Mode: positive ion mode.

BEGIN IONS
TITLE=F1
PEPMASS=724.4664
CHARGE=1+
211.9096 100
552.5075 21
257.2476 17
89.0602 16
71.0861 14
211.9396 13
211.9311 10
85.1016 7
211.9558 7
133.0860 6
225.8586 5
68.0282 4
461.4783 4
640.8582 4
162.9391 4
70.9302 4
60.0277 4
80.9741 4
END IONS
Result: Low-mass fragments fit 133.0860 C6H13O3+, 89.0602 C4H9O2+, 85.1016 C6H13+. Commonly read as 89.0602 (polyethylene glycol unit), though other structures fit. Formula: undetermined. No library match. Observed at 12.4 min.

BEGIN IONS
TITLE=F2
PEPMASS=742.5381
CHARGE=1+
573.4877 100 C37H65O4+
170.0577 26 C4H13NO4P+
599.5034 26 C39H67O4+
313.2734 11 C19H37O3+
72.0814 6 C4H10N+
393.2404 3
601.5093 3
END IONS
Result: Likely formula C41H76NO8P ([M+H]+, ion C41H77NO8P+). Class: Glycerophospholipids. Observed at 12.6 min.
Candidates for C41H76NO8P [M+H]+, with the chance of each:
CCCCCC=CCC=CCC=CCCCCC(=O)OCC(COP(=O)(O)OCCN(C)C)OC(=O)CCCCCCCCCCCCCCC: 0.09
CCCCCC=CCC=CCCCCCCCC(=O)OC(COC(=O)CCCCCCCC=CCCCCCC)COP(=O)(O)OCCN(C)C: 0.06
CCCCC=CCCCCCCCC(=O)OC(COC(=O)CCCCCCCCCC=CCC=CCCCCC)COP(=O)(O)OCCN(C)C: 0.03
something else: 0.82

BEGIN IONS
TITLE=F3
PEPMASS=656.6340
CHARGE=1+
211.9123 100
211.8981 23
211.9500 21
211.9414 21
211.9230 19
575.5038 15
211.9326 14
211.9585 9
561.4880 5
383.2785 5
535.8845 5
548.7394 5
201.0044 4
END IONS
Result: Reads as inorganic or metal-containing ion. Observed at 12.7 min.

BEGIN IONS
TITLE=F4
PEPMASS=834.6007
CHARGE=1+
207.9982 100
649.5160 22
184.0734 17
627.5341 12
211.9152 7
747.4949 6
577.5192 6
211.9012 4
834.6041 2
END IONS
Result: Best ion formula, uncertain: C48H85NO8P+. Much of the strong signal is not assigned to this ion. Observed at 12.8 min.

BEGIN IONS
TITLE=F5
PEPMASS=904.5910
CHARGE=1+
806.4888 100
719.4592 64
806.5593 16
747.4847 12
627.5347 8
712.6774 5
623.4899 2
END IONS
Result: Best ion formula, uncertain: C47H87NO13P+. Observed at 12.9 min.

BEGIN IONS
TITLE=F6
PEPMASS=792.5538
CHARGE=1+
603.5348 100 C39H71O4+
578.5223 82
184.0733 26
72.0450 21 C3H6NO+
577.5176 16
713.1641 11
549.4861 6
578.4742 4 C42H60N+
576.5062 4
290.7418 3
515.3395 3
525.5700 3
188.8370 3
721.4780 3
520.4692 3
260.0568 3
86.0968 3
211.9909 3
END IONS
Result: Best ion formula, uncertain: C45H79NO8P+. Observed at 12.9 min.

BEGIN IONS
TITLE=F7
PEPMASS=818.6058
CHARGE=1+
629.5411 100
628.5380 17
342.3084 13
627.5346 12 C41H71O4+
341.3050 10 C21H41O3+
343.3114 6
184.0734 4
END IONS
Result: Likely formula C48H86NO8P ([M+H-H2O]+, ion C48H85NO7P+). Observed at 12.9 min.

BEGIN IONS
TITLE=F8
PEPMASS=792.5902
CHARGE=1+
603.5345 100 C39H71O4+
578.5215 55
780.5534 34
184.0731 30
621.4854 29 C34H70O7P+
146.9819 23
721.4749 23
745.4763 21
597.4851 21 C32H70O7P+
86.0969 16 C5H12N+
712.7938 10
577.5187 8 C37H69O4+
72.0450 8 C3H6NO+
576.5053 7
549.4885 6 C35H65O4+
343.9931 4
603.3835 4
134.9767 4
END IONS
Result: Tentatively the lipid PC 38:4 (C46H84NO8P, [M+H-H2O]+). Observed at 13.0 min.

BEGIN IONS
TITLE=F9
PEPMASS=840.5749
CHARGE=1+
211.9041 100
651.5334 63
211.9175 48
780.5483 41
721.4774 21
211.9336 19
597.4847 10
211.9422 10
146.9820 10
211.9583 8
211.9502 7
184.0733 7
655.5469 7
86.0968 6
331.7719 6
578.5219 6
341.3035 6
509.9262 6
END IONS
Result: Best ion formula, uncertain: C46H83NO10P+. Observed at 13.0 min.

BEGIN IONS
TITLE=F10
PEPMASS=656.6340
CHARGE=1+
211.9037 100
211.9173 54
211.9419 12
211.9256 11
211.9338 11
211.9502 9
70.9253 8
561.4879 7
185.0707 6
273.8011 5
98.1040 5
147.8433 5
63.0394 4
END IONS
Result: Reads as inorganic or metal-containing ion. A better scan would help confirm this. Observed at 13.1 min.

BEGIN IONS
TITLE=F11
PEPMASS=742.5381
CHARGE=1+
72.0814 100 C4H10N+
73.0847 25
613.3099 22
669.3737 18
601.5079 15 C38H67NO4+•
573.4883 15 C37H65O4+
712.5886 7
679.4427 6
184.0732 6
699.4748 5
192.0390 5
557.2527 3
650.4734 3
668.3678 3
131.0852 3
505.4846 3
52.9689 3
161.1310 3
END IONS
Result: Tentatively CCCCCCCCC=CCC=CCC=CCCCC(=O)OC(COC(=O)CCCCCCCCCCCCC)COP(=O)(O)OCCN(C)C or a related isomer (C41H76NO8P, [M+H]+). Class: Glycerophospholipids. Observed at 13.2 min.
Candidates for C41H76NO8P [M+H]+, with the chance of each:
CCCCCCCCC=CCC=CCC=CCCCC(=O)OC(COC(=O)CCCCCCCCCCCCC)COP(=O)(O)OCCN(C)C: 0.04
CCCCC=CCCCCCCCC(=O)OC(COC(=O)CCCCCCCCCC=CCC=CCCCCC)COP(=O)(O)OCCN(C)C: 0.04
CCCCCC=CCC=CCCCCCCCC(=O)OC(COC(=O)CCCCCCCC=CCCCCCC)COP(=O)(O)OCCN(C)C: 0.03
something else: 0.89

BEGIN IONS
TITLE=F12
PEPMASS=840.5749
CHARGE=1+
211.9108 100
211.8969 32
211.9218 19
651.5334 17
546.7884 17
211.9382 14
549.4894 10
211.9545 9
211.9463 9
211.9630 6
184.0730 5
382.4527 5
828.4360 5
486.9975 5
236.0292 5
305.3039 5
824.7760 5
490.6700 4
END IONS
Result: Best ion formula, uncertain: C46H83NO10P+. Much of the strong signal is not assigned to this ion. Observed at 13.4 min.

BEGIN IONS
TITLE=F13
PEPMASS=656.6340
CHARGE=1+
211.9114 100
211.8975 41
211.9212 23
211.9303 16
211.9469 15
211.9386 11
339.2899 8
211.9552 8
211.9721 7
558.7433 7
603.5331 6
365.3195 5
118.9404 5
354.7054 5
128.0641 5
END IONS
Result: Reads as inorganic or metal-containing ion. Observed at 13.4 min.

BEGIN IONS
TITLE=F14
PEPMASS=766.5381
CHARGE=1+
72.0813 100
651.5346 92 C39H74NO4P+•
766.5354 53 C43H77NO8P+ precursor
341.3049 19 C21H41O3+
311.2367 17 C22H31O+
155.0104 16 C3H8O5P+
293.2264 9 C22H29+
192.0396 7
421.2723 5 C21H42O6P+
267.2686 5 C18H35O+
367.2644 4 C25H35O2+
385.2741 4
269.2265 3
95.0858 3
81.0703 3
213.1641 3
185.1328 3
227.1800 3
END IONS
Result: Best ion formula, uncertain: C43H77NO8P+. Class: Glycerophospholipids. Observed at 13.5 min.

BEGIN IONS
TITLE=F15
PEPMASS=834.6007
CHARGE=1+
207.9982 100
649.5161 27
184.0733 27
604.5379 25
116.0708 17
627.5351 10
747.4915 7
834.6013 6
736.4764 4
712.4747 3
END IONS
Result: Best ion formula, uncertain: C48H85NO8P+. Observed at 13.5 min.

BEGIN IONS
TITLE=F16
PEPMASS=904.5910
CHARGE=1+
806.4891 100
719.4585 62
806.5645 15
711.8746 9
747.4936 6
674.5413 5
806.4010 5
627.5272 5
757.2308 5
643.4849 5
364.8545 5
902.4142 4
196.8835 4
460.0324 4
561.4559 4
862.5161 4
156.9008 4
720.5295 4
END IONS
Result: Best ion formula, uncertain: C47H87NO13P+. Observed at 13.6 min.

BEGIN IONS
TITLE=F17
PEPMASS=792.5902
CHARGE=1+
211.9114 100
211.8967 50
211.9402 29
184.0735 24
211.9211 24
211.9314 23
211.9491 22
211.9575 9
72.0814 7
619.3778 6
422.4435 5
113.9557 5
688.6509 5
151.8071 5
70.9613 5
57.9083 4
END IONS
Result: Best ion formula, uncertain: C46H83NO7P+. Much of the strong signal is not assigned to this ion. Observed at 13.8 min.

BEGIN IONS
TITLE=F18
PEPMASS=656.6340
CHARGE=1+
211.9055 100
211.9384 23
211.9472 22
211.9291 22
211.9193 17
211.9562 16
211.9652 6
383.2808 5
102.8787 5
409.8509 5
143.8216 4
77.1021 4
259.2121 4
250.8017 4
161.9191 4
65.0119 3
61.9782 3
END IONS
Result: Reads as inorganic or metal-containing ion. Observed at 13.8 min.

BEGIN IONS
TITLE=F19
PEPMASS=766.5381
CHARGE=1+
651.5344 100 C39H74NO4P+•
341.3050 23 C21H41O3+
311.2366 20 C22H31O+
155.0105 18 C3H8O5P+
293.2262 12 C22H29+
421.2711 7 C21H42O6P+
267.2682 5 C18H35O+
385.2733 5 C25H37O3+
367.2625 4 C25H35O2+
227.1791 4
213.1640 4
269.2259 3
199.1485 3
109.1014 3
211.1484 3
72.0813 3
159.1171 3
81.0703 2
END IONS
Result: Best ion formula, uncertain: C43H77NO8P+. Class: Glycerophospholipids. Observed at 14.2 min.

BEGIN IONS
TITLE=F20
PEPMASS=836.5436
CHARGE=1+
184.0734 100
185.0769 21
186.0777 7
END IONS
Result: Likely formula C46H78NO10P ([M+H]+, ion C46H79NO10P+). Class: Glycerophospholipids. Observed at 14.2 min.

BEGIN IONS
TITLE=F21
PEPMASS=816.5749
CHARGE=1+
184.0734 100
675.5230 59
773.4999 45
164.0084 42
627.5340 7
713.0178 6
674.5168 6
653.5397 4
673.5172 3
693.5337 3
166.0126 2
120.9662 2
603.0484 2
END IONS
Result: Best ion formula, uncertain: C44H83NO10P+. The call may need more than this one scan. Observed at 14.2 min.

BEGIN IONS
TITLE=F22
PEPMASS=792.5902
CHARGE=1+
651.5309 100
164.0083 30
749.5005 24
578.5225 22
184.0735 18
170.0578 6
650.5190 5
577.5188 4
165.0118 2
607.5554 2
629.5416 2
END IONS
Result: Best ion formula, uncertain: C46H83NO7P+. Observed at 14.7 min.

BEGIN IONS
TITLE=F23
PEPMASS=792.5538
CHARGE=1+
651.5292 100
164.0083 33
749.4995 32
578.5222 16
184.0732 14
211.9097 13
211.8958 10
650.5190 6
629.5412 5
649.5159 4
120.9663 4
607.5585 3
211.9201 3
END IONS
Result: Best ion formula, uncertain: C45H79NO8P+. Observed at 14.7 min.

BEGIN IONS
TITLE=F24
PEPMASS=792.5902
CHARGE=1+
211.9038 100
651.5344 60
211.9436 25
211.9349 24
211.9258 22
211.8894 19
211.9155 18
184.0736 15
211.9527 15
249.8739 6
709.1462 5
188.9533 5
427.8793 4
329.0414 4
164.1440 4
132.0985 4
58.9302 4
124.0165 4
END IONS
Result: Best ion formula, uncertain: C46H83NO7P+. Much of the strong signal is not assigned to this ion. Observed at 15.3 min.

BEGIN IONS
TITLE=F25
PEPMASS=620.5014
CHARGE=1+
522.5244 100 C34H68NO2+ loss of H3PO4
89.0601 13
71.0860 11 C5H11+
57.0704 9 C4H9+
85.1016 9 C6H13+
504.5136 7
133.0858 7
338.3399 2
END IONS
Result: Likely formula C34H70NO6P ([M+H]+, ion C34H71NO6P+). Class: Sphingolipids. Observed at 15.4 min.

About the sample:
Organism: Saccharomyces cerevisiae
Instrument: Q Exactive
Sample metadata: method: LC-MS PRM, Q Exactive HF, C18 reverse phase; material: yeast lipid extract spiked with target lipid standards
Data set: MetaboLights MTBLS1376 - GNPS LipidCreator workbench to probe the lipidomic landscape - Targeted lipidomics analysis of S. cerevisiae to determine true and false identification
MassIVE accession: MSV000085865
